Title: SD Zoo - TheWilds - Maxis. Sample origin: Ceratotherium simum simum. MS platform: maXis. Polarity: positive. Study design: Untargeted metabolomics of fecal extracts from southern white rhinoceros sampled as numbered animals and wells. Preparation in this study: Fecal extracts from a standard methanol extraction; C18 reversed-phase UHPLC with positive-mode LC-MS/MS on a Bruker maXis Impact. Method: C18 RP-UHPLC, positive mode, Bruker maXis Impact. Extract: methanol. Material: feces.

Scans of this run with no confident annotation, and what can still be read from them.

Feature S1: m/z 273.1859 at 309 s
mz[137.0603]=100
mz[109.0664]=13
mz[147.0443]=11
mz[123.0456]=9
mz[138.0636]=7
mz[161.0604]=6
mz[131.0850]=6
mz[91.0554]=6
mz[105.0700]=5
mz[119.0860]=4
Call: Best ion formula, uncertain: C18H25O2+.
Assigned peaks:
  91.0554 = C7H7+ (loss of C11H18O2)
  105.0700 = C8H9+ (loss of C10H16O2)
  109.0664 = C7H9O+ (loss of C11H16O)
  119.0860 = C9H11+ (loss of C9H14O2)
  123.0456 = C7H7O2+ (loss of C11H18)
  137.0603 = C8H9O2+ (loss of C10H16)
  147.0443 = C9H7O2+ (loss of C9H18)
  161.0604 = C10H9O2+ (loss of C8H16)
Possible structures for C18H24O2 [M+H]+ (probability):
  6-(3,7-dimethylocta-2,6-dienoxy)-2,3-dihydro-1-benzofuran, CC(C)=CCCC(C)=CCOc1ccc2c(c1)OCC2: 0.20
  [(2Z)-3,7-dimethylocta-2,6-dienyl] 4-methylbenzoate, CC(C)=CCCC(C)=CCOC(=O)c1ccc(C)cc1: 0.09
  C=C1CCC(C2CCCc3cc(O)c(OC)cc32)C1C: 0.04
  none of these: 0.67

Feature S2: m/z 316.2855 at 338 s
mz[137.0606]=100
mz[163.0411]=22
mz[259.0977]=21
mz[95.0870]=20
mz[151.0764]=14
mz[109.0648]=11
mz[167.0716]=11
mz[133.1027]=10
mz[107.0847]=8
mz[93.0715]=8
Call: Best ion formula, uncertain: C18H38NO3+.

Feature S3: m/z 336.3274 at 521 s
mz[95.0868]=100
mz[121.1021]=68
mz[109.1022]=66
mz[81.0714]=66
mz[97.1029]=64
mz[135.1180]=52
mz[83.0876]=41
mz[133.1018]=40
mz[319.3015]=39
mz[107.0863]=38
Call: Composition C22H42NO+; not identified further.
Assigned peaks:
  95.0868 = C7H11+
  107.0863 = C8H11+
  109.1022 = C8H13+
  121.1021 = C9H13+
  133.1018 = C10H13+
  135.1180 = C10H15+
  319.3015 = C22H39O+ (loss of NH3)
